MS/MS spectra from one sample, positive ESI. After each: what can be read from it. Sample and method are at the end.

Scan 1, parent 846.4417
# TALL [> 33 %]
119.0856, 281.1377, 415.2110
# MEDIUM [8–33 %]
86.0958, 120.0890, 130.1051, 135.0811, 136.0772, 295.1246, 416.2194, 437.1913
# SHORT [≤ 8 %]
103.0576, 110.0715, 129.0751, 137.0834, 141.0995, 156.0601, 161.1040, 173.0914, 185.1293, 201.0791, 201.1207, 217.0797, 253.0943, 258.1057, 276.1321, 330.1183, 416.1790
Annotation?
Ion formula probably C48H64NO12+. Another ion of the same compound would help confirm this. Estimated probability 0.76. RT = 361 s.
Peaks: 86.0958: C5H12N+; 119.0856: C9H11+; 135.0811: C9H11O+; 281.1377: C15H21O5+; 330.1183: C14H20NO8+; 415.2110: C24H31O6+

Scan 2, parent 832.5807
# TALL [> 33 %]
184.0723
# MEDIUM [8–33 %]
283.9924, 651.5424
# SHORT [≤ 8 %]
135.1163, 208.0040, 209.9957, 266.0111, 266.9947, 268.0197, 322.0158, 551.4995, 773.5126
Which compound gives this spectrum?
Probably PC 40:7, C48H82NO8P, as [M+H]+. This scan alone may not settle the call. Estimated probability 0.82. RT = 580 s.
Peaks: 135.1163: C10H15+; 773.5126: C45H74O8P+

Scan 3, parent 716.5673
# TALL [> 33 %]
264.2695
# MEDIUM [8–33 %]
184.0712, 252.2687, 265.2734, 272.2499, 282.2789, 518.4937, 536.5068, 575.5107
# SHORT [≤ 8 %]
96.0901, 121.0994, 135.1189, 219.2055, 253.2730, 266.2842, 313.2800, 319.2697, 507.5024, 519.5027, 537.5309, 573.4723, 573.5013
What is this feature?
Composition C40H78NO9+; not identified further. This scan alone may not settle the call. RT = 620 s

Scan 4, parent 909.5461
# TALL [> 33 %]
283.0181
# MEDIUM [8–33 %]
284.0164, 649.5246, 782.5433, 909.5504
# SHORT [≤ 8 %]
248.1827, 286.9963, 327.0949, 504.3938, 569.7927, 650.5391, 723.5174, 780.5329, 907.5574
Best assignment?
Ion C47H83NaO13P+, likely [M+Na]+ of C47H83O13P; structure open. Likely class: Glycerophospholipids. Estimated probability 0.86. RT = 793 s.
Peaks: 283.0181: C6H13NaO9P+; 284.0164: C11H8O9+•; 327.0949: C13H21NaO6P+; 649.5246: C36H73O9+; 909.5504: precursor

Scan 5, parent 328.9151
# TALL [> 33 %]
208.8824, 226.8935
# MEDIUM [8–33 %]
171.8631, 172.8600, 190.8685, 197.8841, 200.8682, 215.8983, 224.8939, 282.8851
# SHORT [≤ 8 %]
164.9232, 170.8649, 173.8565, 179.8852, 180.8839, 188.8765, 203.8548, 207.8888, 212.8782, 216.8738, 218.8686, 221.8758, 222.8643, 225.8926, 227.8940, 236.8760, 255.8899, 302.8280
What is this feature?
Likely inorganic or metal-containing ion. Estimated probability 0.80. RT = 829 s

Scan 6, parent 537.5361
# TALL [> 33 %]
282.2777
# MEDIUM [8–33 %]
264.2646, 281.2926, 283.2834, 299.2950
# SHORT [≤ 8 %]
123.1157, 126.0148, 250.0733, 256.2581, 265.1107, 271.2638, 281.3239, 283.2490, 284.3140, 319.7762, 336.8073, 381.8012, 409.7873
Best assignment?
Tentatively N-[2-(hexadecanoylamino)ethyl]hexadecanamide, CCCCCCCCCCCCCCCC(=O)NCCNC(=O)CCCCCCCCCCCCCCC or a related isomer (C34H68N2O2, [M+H]+). This scan alone may not settle the call. Estimated probability 0.68. RT = 610 s.
Peaks: 282.2777: C18H36NO+; 299.2950: C19H39O2+
Possible structures for C34H68N2O2 [M+H]+ (probability): N-[2-(hexadecanoylamino)ethyl]hexadecanamide, CCCCCCCCCCCCCCCC(=O)NCCNC(=O)CCCCCCCCCCCCCCC 0.68; none of these 0.32

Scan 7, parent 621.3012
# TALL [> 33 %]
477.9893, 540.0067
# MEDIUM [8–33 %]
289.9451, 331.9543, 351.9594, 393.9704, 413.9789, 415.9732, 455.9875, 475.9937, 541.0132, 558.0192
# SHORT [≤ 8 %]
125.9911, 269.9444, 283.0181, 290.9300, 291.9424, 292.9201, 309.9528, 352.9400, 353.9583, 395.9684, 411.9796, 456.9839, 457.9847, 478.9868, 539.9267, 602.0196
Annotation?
Ion formula probably C29H50O12P+. This scan alone may not settle the call. Some main peaks are unassigned, so the spectrum may be mixed. RT = 374 s

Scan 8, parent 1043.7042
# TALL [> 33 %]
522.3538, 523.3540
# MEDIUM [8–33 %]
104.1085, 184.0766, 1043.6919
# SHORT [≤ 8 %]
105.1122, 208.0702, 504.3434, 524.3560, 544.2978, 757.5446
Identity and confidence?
Composition C52H105N2O14P2+; not identified further. Some main peaks are unassigned, so the spectrum may be mixed. RT = 411 s

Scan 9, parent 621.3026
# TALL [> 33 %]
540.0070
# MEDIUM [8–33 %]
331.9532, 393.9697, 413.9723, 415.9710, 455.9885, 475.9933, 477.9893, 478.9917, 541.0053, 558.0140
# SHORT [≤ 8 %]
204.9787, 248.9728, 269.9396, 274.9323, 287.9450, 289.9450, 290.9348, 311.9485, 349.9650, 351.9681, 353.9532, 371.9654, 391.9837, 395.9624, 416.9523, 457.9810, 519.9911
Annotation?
Composition C29H50O12P+; not identified further. This scan alone may not settle the call. Some main peaks are unassigned, so the spectrum may be mixed. RT = 375 s

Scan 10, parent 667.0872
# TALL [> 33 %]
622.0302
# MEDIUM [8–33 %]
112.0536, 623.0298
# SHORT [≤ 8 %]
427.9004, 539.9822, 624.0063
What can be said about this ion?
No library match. No formula scored well. Neutral losses: C2H7N to 622.0302. RT = 64 s

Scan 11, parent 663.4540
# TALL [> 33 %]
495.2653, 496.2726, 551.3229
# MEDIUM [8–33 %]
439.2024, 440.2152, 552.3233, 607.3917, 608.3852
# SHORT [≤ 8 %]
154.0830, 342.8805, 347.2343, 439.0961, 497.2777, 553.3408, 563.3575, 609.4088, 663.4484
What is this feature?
Likely Tris(2,4-di-tert-butylphenyl)phosphate, CC(C)(C)c1ccc(OP(=O)(Oc2ccc(C(C)(C)C)cc2C(C)(C)C)Oc2ccc(C(C)(C)C)cc2C(C)(C)C)c(C(C)(C)C)c1 (C42H63O4P, [M+H]+). Likely class: Organic phosphoric acids and derivatives. Estimated probability 0.83. RT = 707 s.
Peaks: 347.2343: C18H36O4P+; 439.2024: C26H32O4P+; 495.2653: C30H40O4P+; 496.2726: C30H41O4P+•; 553.3408: C34H50O4P+; 607.3917: C38H56O4P+; 663.4484: precursor
Possible structures for C42H63O4P [M+H]+ (probability): Tris(2,4-di-tert-butylphenyl)phosphate, CC(C)(C)c1ccc(OP(=O)(Oc2ccc(C(C)(C)C)cc2C(C)(C)C)Oc2ccc(C(C)(C)C)cc2C(C)(C)C)c(C(C)(C)C)c1 0.83; none of these 0.17

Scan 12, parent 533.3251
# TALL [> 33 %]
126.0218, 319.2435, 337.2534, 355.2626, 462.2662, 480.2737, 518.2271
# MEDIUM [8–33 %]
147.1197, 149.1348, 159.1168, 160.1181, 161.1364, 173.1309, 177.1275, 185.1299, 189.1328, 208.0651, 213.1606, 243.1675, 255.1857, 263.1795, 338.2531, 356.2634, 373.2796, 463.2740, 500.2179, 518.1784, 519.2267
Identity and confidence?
Composition C26H49N2O7S+; not identified further. Estimated probability 1.00. RT = 259 s.
Peaks: 126.0218: C2H8NO3S+; 147.1197: C8H19S+; 159.1168: C12H15+; 161.1364: C9H21S+; 177.1275: C12H17O+; 208.0651: C10H12N2OS+•; 255.1857: C17H23N2+; 263.1795: C20H23+; 319.2435: C21H35S+; 338.2531: C16H36NO6+; 355.2626: C24H35O2+; 373.2796: C24H39NS+•; 462.2662: C26H40NO4S+; 463.2740: C26H41NO4S+•

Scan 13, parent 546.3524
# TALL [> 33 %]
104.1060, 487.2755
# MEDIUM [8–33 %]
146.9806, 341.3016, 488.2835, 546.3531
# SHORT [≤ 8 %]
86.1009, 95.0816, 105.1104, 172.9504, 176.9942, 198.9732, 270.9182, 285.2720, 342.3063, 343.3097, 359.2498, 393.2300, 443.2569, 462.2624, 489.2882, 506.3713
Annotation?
Composition C26H54NNaO7P+; not identified further. This scan alone may not settle the call. RT = 444 s

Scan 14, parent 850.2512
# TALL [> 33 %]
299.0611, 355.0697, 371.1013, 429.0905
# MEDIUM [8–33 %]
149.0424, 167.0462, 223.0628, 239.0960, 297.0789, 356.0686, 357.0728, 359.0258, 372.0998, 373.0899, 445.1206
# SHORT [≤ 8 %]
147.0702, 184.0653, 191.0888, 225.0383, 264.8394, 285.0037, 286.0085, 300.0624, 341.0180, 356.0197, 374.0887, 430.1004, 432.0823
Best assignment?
Likely siloxane background ion. Estimated probability 0.95. RT = 647 s

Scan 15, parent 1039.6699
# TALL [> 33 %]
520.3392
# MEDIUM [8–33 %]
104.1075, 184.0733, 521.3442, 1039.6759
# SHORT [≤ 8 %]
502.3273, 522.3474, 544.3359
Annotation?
Ion formula probably C52H101N2O14P2+. Some main peaks are unassigned, so the spectrum may be mixed. RT = 387 s

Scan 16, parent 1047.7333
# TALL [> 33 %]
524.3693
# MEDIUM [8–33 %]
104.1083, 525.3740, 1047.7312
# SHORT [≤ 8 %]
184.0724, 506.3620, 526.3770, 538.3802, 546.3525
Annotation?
Composition C52H109N2O14P2+; not identified further. Some main peaks are unassigned, so the spectrum may be mixed. RT = 444 s

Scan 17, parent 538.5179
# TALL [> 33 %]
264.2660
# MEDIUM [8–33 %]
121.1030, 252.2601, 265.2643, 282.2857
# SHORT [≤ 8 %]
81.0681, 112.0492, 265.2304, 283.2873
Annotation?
Composition C34H68NO3+; not identified further. This scan alone may not settle the call. RT = 720 s

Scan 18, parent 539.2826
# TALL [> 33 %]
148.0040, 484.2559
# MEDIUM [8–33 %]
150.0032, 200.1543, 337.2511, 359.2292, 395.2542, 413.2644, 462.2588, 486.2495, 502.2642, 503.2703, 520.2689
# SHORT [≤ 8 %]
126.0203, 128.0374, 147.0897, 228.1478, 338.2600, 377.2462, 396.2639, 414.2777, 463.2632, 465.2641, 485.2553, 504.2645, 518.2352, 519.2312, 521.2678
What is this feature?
[M+Na]+ of C26H45NO7S; probably Taurocholic acid, CC(CCC(=O)NCCS(=O)(=O)O)C1CCC2C3C(O)CC4CC(O)CCC4(C)C3CC(O)C12C or a near isomer. The selected precursor is its M+1 isotope peak. Estimated probability 0.76. RT = 281 s

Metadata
Organism or sample type: Mus musculus
Instrument: maXis
This injection: health: healthy; extract: methanol-water (7:3); background: antibiotic treated (ampicillin, vancomycin, neomycin, metronidazole); treatment: gavage of phenylalanocholic, leucocholic and tyrosocholic acid mix; method: C18 reverse phase, ESI positive, maXis Impact HD; material: esophagus
Data set: Antibiotic Mice All Tissue
Repository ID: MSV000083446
